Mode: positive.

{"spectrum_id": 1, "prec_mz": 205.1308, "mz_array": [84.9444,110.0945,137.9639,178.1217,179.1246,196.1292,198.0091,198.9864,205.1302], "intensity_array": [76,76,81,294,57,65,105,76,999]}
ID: Composition C10H18N2NaO+; not identified further. This scan alone may not settle the call. It comes off at 196 s.

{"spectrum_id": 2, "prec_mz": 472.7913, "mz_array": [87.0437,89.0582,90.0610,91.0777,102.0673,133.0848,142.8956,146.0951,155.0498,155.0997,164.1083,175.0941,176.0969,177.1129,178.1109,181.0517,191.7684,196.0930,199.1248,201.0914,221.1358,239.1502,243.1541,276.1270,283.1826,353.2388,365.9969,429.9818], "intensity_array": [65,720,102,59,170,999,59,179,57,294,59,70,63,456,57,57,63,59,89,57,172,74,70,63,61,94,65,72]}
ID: Small ions: 87.0437 C4H7O2+. It comes off at 205 s.

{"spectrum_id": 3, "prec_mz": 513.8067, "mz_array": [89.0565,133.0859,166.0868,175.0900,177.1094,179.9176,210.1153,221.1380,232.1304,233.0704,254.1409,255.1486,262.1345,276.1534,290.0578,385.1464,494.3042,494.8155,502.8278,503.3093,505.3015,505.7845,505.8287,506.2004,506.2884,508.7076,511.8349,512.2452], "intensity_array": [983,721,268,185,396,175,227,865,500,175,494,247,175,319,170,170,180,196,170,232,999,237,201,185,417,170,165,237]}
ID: Small ions: 166.0868 C9H12NO2+, 133.0859 C6H13O3+. It comes off at 207 s.

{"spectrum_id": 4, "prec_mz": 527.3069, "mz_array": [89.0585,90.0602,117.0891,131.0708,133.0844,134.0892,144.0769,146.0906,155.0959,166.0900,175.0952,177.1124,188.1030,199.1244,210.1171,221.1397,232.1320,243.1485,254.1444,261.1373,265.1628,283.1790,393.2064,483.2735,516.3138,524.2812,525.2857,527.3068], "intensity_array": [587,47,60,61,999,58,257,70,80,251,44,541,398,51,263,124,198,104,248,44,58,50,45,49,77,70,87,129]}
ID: Best ion formula, uncertain: C24H47O12+. This scan alone may not settle the call. It comes off at 209 s.

{"spectrum_id": 5, "prec_mz": 321.1809, "mz_array": [83.0824,108.0780,122.0958,126.0759,126.0920,136.0750,150.0890,151.0905,155.9799,168.1016,169.0997,178.0859,179.0912,196.0979,197.0740,198.0838,215.1297,261.1590,275.1723,279.0908,293.1827,301.1596,303.1698,304.1736,307.0829,308.0856,319.2203,321.1822], "intensity_array": [96,181,104,109,353,381,651,178,91,908,122,503,98,313,85,91,113,122,309,161,548,89,871,144,590,161,85,999], "annotation": ["","","C8H12N+","","C7H12NO+","C8H10NO+","","","","C9H14NO2+","C13H13+","C10H12NO2+","","","","","C14H17NO+•","C15H21N2O2+ loss of C2H4O2","","","","","C17H23N2O3+ loss of H2O","","","","","C17H25N2O4+ precursor"]}
ID: Best ion formula, uncertain: C17H25N2O4+. It comes off at 210 s.

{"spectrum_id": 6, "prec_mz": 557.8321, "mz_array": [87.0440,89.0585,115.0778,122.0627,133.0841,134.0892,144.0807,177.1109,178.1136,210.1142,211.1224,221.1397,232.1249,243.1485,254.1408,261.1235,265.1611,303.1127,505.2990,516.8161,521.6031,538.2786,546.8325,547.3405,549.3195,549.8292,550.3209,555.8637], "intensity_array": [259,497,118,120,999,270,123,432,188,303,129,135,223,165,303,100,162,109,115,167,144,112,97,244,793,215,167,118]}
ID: Small ions: 144.0807 C10H10N+, 89.0585 C4H9O2+, 87.0440 C4H7O2+. It comes off at 210 s.

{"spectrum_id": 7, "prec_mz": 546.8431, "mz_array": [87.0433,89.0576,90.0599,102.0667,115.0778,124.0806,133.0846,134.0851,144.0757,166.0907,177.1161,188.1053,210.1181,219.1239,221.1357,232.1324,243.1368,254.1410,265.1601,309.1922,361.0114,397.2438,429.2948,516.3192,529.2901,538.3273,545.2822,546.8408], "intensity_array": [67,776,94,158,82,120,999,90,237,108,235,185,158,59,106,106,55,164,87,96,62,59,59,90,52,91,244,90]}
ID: Small ions: 144.0757 C5H10N3O2+, 87.0433 C4H7O2+. It comes off at 211 s.

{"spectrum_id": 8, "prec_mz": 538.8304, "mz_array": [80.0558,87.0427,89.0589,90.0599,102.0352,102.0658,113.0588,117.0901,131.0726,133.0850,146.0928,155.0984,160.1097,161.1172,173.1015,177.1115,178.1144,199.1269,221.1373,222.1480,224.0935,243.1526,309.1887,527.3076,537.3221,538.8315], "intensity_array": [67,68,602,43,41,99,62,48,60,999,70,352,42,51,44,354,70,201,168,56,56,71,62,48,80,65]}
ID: Small ions: 161.1172 C8H17O3+, 89.0589 C4H9O2+. It comes off at 211 s.

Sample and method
Source: Homo sapiens
Instrument: maXis
Study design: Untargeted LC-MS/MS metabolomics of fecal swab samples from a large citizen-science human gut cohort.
Material: feces
Extract: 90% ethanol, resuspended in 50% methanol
Clinical group: unhealthy (not otherwise specified)
Project: AmericanGut3K dataset
Repository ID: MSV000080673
